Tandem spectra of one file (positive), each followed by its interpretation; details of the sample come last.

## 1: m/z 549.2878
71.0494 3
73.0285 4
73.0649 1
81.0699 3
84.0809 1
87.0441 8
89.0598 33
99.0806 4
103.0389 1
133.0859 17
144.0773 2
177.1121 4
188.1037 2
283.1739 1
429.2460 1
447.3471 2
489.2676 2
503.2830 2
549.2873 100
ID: Likely formula C24H46O12 ([M+Na]+, ion C24H46NaO12+). This ion alone may not settle the call. Retention 226 s.
Peak assignments: 549.2873 precursor; 503.2830 C23H44NaO10+ (loss of CH2O2); 489.2676 C22H42NaO10+ (loss of C2H4O2); 177.1121 C8H17O4+; 99.0806 C6H11O+; 89.0598 C4H9O2+; 87.0441 C4H7O2+; 81.0699 C6H9+; 73.0285 C3H5O2+; 71.0494 C4H7O+

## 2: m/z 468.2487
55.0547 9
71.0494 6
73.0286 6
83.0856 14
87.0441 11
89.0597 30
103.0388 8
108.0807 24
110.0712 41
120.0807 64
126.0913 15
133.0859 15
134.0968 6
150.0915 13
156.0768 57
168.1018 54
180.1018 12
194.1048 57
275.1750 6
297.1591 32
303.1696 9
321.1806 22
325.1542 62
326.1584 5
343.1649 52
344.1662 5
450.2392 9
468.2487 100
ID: Tentative composition C26H34N3O5+. Retention 229 s.
Peak assignments: 468.2487 precursor; 450.2392 C26H32N3O4+ (loss of H2O); 343.1649 C19H23N2O4+; 325.1542 C19H21N2O3+; 321.1806 C17H25N2O4+; 303.1696 C17H23N2O3+; 297.1591 C18H21N2O2+; 275.1750 C16H23N2O2+; 194.1048 C10H14N2O2+•; 180.1018 C10H14NO2+; 168.1018 C9H14NO2+; 156.0768 C6H10N3O2+; 150.0915 C9H12NO+; 134.0968 C9H12N+; 126.0913 C7H12NO+; 120.0807 C8H10N+; 110.0712 C5H8N3+; 108.0807 C7H10N+; 103.0388 C4H7O3+; 87.0441 C4H7O2+; 83.0856 C6H11+; 73.0286 C3H5O2+; 71.0494 C4H7O+; 55.0547 C4H7+

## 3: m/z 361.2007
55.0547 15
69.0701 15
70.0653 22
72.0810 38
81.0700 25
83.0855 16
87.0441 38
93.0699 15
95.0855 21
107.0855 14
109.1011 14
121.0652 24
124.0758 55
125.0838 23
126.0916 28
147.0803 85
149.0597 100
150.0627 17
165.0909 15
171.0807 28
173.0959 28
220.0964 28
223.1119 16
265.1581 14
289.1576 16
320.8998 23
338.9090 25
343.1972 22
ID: Low-mass fragments fit 126.0916 C7H12NO+, 124.0758 C7H10NO+, 121.0652 C8H9O+, 109.1011 C8H13+, 107.0855 C8H11+, 95.0855 C7H11+, 93.0699 C7H9+, 87.0441 C4H7O2+, 83.0855 C6H11+, 81.0700 C6H9+, 72.0810 C4H10N+, 70.0653 C4H8N+, 69.0701 C5H9+, 55.0547 C4H7+. Often a marker: 70.0653 (proline immonium); isomers are possible. Formula: undetermined. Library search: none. Retention 230 s.

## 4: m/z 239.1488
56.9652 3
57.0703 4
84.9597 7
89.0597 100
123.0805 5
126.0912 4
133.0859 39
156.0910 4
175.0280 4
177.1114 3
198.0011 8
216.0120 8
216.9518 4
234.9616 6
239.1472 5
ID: Likely pentaethylene glycol, OCCOCCOCCOCCOCCO (C10H22O6, [M+H]+). Likely class: Organooxygen compounds. Retention 231 s.
Ranked candidates for C10H22O6 [M+H]+: pentaethylene glycol, OCCOCCOCCOCCOCCO: 84%; something else: 16%
Peak assignments: 239.1472 precursor; 123.0805 C8H11O+; 89.0597 C4H9O2+ (piece *CCOCCO); 57.0703 C4H9+

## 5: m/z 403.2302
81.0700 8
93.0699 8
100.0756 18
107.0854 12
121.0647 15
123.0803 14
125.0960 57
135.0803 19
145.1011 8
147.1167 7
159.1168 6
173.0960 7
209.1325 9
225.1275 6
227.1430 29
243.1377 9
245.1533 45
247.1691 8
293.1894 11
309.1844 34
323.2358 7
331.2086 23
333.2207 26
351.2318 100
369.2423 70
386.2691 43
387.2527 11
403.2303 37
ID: Composition C18H36NaO8+; not identified further. A better scan would help confirm this. Retention 231 s.

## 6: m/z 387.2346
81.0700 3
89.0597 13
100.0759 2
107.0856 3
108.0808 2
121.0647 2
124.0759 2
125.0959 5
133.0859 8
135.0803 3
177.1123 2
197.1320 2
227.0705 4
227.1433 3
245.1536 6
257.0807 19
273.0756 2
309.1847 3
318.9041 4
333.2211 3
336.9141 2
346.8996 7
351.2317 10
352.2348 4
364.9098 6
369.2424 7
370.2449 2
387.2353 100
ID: Tentative composition C18H36NaO7+. This ion alone may not settle the call. Retention 233 s.

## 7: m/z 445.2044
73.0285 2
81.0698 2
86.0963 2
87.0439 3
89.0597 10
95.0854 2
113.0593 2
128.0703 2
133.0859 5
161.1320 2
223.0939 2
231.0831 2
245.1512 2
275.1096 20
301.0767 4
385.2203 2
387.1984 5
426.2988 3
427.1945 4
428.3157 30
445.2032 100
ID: Likely formula C19H34O10 ([M+Na]+, ion C19H34NaO10+). Retention 235 s.
Peak assignments: 445.2032 precursor; 427.1945 C19H32NaO9+ (loss of H2O); 387.1984 C17H32NaO8+ (loss of C2H2O2); 275.1096 C10H20NaO7+; 245.1512 C14H22NaO2+; 231.0831 C8H16NaO6+; 223.0939 C10H16NaO4+; 161.1320 C12H17+; 113.0593 C6H9O2+; 95.0854 C7H11+; 89.0597 C4H9O2+; 87.0439 C4H7O2+; 81.0698 C6H9+; 73.0285 C3H5O2+

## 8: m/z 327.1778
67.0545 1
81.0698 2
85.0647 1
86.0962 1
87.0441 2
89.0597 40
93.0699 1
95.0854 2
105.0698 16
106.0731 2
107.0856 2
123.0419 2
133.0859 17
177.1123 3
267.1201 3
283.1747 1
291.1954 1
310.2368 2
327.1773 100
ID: Likely formula C15H28O6 ([M+Na]+, ion C15H28NaO6+). A better scan would help confirm this. Retention 235 s.
Peak assignments: 327.1773 precursor; 267.1201 C12H20NaO5+ (loss of C3H8O); 177.1123 C8H17O4+; 123.0419 C5H8NaO2+; 107.0856 C8H11+; 105.0698 C8H9+; 89.0597 C4H9O2+; 81.0698 C6H9+

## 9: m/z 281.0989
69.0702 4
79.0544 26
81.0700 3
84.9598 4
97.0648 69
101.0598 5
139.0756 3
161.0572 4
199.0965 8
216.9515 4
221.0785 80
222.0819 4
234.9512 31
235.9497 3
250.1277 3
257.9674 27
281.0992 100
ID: Likely formula C12H18O6 ([M+Na]+, ion C12H18NaO6+). Retention 236 s.
Ranked candidates for C12H18O6 [M+Na]+: (2,3-diacetyloxycyclohexyl) acetate, CC(=O)OC1CCCC(OC(C)=O)C1OC(C)=O: 6%; [(2R,3S)-2,3-diacetyloxyhex-5-enyl] acetate, C=CCC(OC(C)=O)C(COC(C)=O)OC(C)=O: 4%; something else: 90%
Peak assignments: 281.0992 precursor; 221.0785 C10H14NaO4+ (loss of C2H4O2); 199.0965 C10H15O4+ (loss of C2H3NaO2); 161.0572 C8H10NaO2+; 101.0598 C5H9O2+; 97.0648 C6H9O+; 79.0544 C6H7+; 69.0702 C5H9+

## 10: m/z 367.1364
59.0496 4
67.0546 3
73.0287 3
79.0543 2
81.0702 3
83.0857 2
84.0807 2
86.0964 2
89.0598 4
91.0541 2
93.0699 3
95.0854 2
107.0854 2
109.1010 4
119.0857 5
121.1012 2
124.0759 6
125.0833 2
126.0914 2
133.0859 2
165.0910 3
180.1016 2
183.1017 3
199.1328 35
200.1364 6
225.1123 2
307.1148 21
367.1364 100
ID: Likely formula C16H24O8 ([M+Na]+, ion C16H24NaO8+). Retention 236 s.
Peak assignments: 367.1364 precursor; 307.1148 C14H20NaO6+ (loss of C2H4O2); 225.1123 C12H17O4+; 199.1328 C11H19O3+; 183.1017 C10H15O3+; 165.0910 C10H13O2+; 121.1012 C9H13+; 119.0857 C9H11+; 109.1010 C8H13+; 107.0854 C8H11+; 95.0854 C7H11+; 93.0699 C7H9+; 91.0541 C7H7+; 89.0598 C4H9O2+; 83.0857 C6H11+; 81.0702 C6H9+; 79.0543 C6H7+; 73.0287 C3H5O2+; 67.0546 C5H7+; 59.0496 C3H7O+

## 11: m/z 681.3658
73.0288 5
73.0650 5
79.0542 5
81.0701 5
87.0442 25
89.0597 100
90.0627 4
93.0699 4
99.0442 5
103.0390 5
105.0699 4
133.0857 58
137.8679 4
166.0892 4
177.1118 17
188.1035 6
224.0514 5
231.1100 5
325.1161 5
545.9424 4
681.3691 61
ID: Likely formula C30H58O15 ([M+Na]+, ion C30H58NaO15+). This ion alone may not settle the call. Retention 237 s.
Peak assignments: 681.3691 precursor; 177.1118 C8H17O4+; 105.0699 C8H9+; 103.0390 C4H7O3+; 99.0442 C5H7O2+; 89.0597 C4H9O2+; 87.0442 C4H7O2+; 81.0701 C6H9+; 79.0542 C6H7+; 73.0650 C4H9O+; 73.0288 C3H5O2+

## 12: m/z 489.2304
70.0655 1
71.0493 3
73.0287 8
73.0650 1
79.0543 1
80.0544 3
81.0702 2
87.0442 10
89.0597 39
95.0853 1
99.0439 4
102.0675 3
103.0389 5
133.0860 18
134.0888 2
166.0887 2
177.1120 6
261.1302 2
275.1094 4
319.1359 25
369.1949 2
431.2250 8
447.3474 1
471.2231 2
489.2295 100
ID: Likely formula C21H38O11 ([M+Na]+, ion C21H38NaO11+). Retention 239 s.
Peak assignments: 489.2295 precursor; 431.2250 C19H36NaO9+ (loss of C2H2O2); 319.1359 C12H24NaO8+; 275.1094 C10H20NaO7+; 261.1302 C10H22NaO6+; 177.1120 C8H17O4+; 103.0389 C4H7O3+; 99.0439 C5H7O2+; 89.0597 C4H9O2+; 87.0442 C4H7O2+; 73.0287 C3H5O2+; 71.0493 C4H7O+

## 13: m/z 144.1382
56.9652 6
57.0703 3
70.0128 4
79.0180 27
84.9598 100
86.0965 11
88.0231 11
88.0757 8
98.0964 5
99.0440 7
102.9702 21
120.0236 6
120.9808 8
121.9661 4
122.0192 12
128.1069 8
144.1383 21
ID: Likely formula C8H17NO ([M+H]+, ion C8H18NO+). Some main peaks are unassigned, so the spectrum may be mixed. Retention 239 s.

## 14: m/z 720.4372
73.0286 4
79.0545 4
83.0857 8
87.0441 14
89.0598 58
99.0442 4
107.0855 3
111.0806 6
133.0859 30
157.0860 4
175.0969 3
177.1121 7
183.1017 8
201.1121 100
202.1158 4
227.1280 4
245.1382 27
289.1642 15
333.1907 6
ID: Likely formula C32H62O16 ([M+NH4]+, ion C32H66NO16+). Retention 239 s.
Ranked candidates for C32H62O16 [M+NH4]+: O=C(CCCCCCC(=O)OCCOCCOCCOCCOCCOCCO)OCCOCCOCCOCCOCCOCCO (in silico): 8%; O=C(O)CCCCCCC(=O)OCCOCCOCCOCCOCCOCCOCCOCCOCCOCCOCCOCCO (in silico): 8%; something else: 84%
Peak assignments: 333.1907 C16H29O7+; 289.1642 C14H25O6+; 245.1382 C12H21O5+; 227.1280 C12H19O4+; 201.1121 C10H17O4+; 183.1017 C10H15O3+; 177.1121 C8H17O4+; 111.0806 C7H11O+; 99.0442 C5H7O2+; 89.0598 C4H9O2+; 87.0441 C4H7O2+; 83.0857 C6H11+; 73.0286 C3H5O2+

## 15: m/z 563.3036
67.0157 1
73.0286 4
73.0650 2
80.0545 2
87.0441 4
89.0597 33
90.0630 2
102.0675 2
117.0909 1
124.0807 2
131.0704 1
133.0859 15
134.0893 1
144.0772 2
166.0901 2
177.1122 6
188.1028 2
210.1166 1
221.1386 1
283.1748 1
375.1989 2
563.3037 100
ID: Likely formula C25H48O12 ([M+Na]+, ion C25H48NaO12+). This ion alone may not settle the call. Retention 242 s.
Peak assignments: 563.3037 precursor; 375.1989 C16H32NaO8+; 283.1748 C12H27O7+; 177.1122 C8H17O4+; 89.0597 C4H9O2+; 87.0441 C4H7O2+; 73.0650 C4H9O+; 73.0286 C3H5O2+; 67.0157 C2H4NaO+

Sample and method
Sample origin: Homo sapiens
Instrument: Q Exactive
Study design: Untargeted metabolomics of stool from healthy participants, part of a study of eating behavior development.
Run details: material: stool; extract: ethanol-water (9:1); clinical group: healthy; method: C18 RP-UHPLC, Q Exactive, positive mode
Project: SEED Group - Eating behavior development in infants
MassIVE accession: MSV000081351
